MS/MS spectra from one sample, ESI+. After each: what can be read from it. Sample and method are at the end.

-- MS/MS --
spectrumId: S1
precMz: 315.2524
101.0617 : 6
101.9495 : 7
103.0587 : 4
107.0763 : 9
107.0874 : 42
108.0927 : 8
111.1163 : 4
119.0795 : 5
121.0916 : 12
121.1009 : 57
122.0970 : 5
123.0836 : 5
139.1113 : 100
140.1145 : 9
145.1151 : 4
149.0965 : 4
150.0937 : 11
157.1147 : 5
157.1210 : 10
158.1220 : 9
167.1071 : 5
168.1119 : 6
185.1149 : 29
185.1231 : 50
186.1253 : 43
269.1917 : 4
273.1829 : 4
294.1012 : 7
Ion C18H35O4+, likely [M+H]+ of C18H34O4; structure open. Class: Fatty Acyls. It comes off at 137 s. Collision energy 20.
Ranked candidates for C18H34O4 [M+H]+: Dibutyl sebacate, CCCCOC(=O)CCCCCCCCC(=O)OCCCC: 0.26; 10-octoxy-10-oxodecanoic acid, CCCCCCCCOC(=O)CCCCCCCCC(=O)O: 0.05; none of these: 0.69
Assigned peaks: 167.1071 = C10H15O2+; 139.1113 = C9H15O+; 121.1009 = C9H13+

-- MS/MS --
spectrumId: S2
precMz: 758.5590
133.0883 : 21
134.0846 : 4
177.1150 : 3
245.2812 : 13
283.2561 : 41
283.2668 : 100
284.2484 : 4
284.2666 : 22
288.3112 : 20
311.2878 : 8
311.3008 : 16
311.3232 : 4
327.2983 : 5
The ion is C38H80NO13+. This scan alone may not settle the call. Some main peaks are unassigned, so the spectrum may be mixed. It comes off at 142 s. Collision energy 20.

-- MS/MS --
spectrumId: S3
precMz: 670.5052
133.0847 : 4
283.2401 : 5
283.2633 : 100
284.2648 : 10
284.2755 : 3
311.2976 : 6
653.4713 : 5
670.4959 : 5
[M+NH4]+ of C34H68O11; a weak lead is CCCCCCCCCCCCCCCC(=O)OCCOCCOCCOCCOCCOCCOCCOCCOCCO or something close to it. It comes off at 144 s. Collision energy 20.
Ranked candidates for C34H68O11 [M+NH4]+: CCCCCCCCCCCCCCCC(=O)OCCOCCOCCOCCOCCOCCOCCOCCOCCO: 0.69; none of these: 0.31
Assigned peaks: 283.2633 = C18H35O2+; 283.2401 = C21H31+; 133.0847 = C6H13O3+

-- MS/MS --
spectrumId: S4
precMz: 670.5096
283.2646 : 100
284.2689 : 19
[M+NH4]+ of C34H68O11; probably CCCCCCCCCCCCCCCC(=O)OCCOCCOCCOCCOCCOCCOCCOCCOCCO or a near isomer. Class: Fatty Acyls. It comes off at 144 s. Collision energy 20.
Ranked candidates for C34H68O11 [M+NH4]+: CCCCCCCCCCCCCCCC(=O)OCCOCCOCCOCCOCCOCCOCCOCCOCCO: 0.70; none of these: 0.30
Assigned peaks: 283.2646 = C18H35O2+

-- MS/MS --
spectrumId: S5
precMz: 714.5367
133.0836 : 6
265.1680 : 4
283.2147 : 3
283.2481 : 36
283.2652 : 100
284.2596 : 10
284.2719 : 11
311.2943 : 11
[M+NH4]+ of C36H72O12; a weak lead is CCCCCCCCCCCCCCCC(=O)OCCOCCOCCOCCOCCOCCOCCOCCOCCOCCO or something close to it. Class: Fatty Acyls. This scan alone may not settle the call. It comes off at 143 s. Collision energy 20.
Ranked candidates for C36H72O12 [M+NH4]+: CCCCCCCCCCCCCCCC(=O)OCCOCCOCCOCCOCCOCCOCCOCCOCCOCCO: 0.69; none of these: 0.31
Assigned peaks: 311.2943 = C20H39O2+; 284.2596 = C17H34NO2+; 283.2652 = C18H35O2+

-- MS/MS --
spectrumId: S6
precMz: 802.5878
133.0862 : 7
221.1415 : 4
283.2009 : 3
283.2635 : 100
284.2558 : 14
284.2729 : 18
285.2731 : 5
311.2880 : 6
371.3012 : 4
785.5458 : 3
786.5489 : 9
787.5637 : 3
[M+NH4]+ of C40H80O14; a weak lead is CCCCCCCCCCCCCCCC(=O)OCCOCCOCCOCCOCCOCCOCCOCCOCCOCCOCCOCCO or something close to it. This scan alone may not settle the call. It comes off at 139 s. Collision energy 20.
Ranked candidates for C40H80O14 [M+NH4]+: CCCCCCCCCCCCCCCC(=O)OCCOCCOCCOCCOCCOCCOCCOCCOCCOCCOCCOCCO: 0.67; none of these: 0.33
Assigned peaks: 283.2635 = C18H35O2+; 133.0862 = C6H13O3+

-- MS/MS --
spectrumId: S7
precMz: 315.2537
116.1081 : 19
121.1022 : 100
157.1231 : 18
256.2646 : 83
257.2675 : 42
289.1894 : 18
The ion is C18H35O4+. This scan alone may not settle the call. Some main peaks are unassigned, so the spectrum may be mixed. It comes off at 141 s. Collision energy 20.

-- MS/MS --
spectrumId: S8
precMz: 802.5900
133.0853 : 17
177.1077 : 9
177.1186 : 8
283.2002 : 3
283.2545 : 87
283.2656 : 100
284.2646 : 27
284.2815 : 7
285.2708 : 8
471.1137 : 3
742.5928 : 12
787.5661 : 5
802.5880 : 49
The ion is C40H84NO14+. This scan alone may not settle the call. It comes off at 140 s. Collision energy 20.

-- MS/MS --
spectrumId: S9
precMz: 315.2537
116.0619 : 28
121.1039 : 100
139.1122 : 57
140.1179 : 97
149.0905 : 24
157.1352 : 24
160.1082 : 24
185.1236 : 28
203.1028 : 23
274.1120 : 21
The ion is C18H35O4+. This scan alone may not settle the call. Some main peaks are unassigned, so the spectrum may be mixed. It comes off at 140 s. Collision energy 20.

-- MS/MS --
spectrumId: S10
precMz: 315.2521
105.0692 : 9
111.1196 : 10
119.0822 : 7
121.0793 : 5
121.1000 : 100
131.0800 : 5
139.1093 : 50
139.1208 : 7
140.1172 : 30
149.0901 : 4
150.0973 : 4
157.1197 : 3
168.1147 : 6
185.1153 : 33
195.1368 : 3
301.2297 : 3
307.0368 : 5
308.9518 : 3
The ion is C18H35O4+. This scan alone may not settle the call. Some main peaks are unassigned, so the spectrum may be mixed. It comes off at 138 s. Collision energy 20.

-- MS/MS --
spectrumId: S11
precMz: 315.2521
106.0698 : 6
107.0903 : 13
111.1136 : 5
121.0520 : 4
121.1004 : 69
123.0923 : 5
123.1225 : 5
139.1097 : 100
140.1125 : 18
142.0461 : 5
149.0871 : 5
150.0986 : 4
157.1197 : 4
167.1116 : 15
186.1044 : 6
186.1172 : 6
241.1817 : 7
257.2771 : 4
Ion C18H35O4+, likely [M+H]+ of C18H34O4; structure open. Some main peaks are unassigned, so the spectrum may be mixed. It comes off at 138 s. Collision energy 20.

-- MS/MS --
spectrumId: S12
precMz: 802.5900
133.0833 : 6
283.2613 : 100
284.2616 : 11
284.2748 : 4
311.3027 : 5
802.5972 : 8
[M+NH4]+ of C40H80O14; a weak lead is CCCCCCCCCCCCCCCC(=O)OCCOCCOCCOCCOCCOCCOCCOCCOCCOCCOCCOCCO or something close to it. Class: Fatty Acyls. This scan alone may not settle the call. It comes off at 140 s. Collision energy 20.
Ranked candidates for C40H80O14 [M+NH4]+: CCCCCCCCCCCCCCCC(=O)OCCOCCOCCOCCOCCOCCOCCOCCOCCOCCOCCOCCO: 0.67; none of these: 0.33
Assigned peaks: 802.5972 = precursor; 283.2613 = C18H35O2+

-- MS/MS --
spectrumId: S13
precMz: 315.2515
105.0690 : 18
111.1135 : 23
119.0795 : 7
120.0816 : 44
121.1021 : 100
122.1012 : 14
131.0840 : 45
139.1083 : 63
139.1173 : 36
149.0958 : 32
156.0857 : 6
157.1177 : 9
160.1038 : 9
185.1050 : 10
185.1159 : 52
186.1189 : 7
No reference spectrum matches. No confident formula. Fragments with one fitting formula: 120.0816 C8H10N+. Often a marker: 120.0816 (phenylalanine immonium); isomers are possible. It comes off at 136 s. Collision energy 20.

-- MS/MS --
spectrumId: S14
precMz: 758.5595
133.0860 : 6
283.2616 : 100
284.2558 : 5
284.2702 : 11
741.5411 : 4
[M+NH4]+ of C38H76O13; probably CCCCCCCCCCCCCCCC(=O)OCCOCCOCCOCCOCCOCCOCCOCCOCCOCCOCCO or a near isomer. It comes off at 139 s. Collision energy 20.
Ranked candidates for C38H76O13 [M+NH4]+: CCCCCCCCCCCCCCCC(=O)OCCOCCOCCOCCOCCOCCOCCOCCOCCOCCOCCO: 0.70; none of these: 0.30
Assigned peaks: 283.2616 = C18H35O2+; 133.0860 = C6H13O3+

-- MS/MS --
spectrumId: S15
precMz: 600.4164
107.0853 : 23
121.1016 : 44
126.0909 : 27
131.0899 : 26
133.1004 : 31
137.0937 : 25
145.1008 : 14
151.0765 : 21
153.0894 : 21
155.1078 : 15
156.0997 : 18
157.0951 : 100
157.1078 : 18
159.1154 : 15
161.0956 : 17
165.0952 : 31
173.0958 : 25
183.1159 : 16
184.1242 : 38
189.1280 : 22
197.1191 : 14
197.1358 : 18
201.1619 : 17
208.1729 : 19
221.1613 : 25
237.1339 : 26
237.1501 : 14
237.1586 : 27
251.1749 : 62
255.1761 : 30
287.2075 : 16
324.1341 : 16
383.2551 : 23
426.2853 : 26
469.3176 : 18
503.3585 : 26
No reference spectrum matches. No confident formula. Fragments with one fitting formula: 155.1078 C9H15O2+, 151.0765 C9H11O2+, 145.1008 C11H13+, 121.1016 C9H13+, 107.0853 C8H11+. It comes off at 150 s. Collision energy 20.

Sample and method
Listed for the study as a whole: Oryza sativa, blank sample, Lactuca sativa var. capitata, Allium cepa
Instrument: Waters Xevo G2 Q-Tof
This injection: tissue: pericarp; organism: Ananas comosus
Title: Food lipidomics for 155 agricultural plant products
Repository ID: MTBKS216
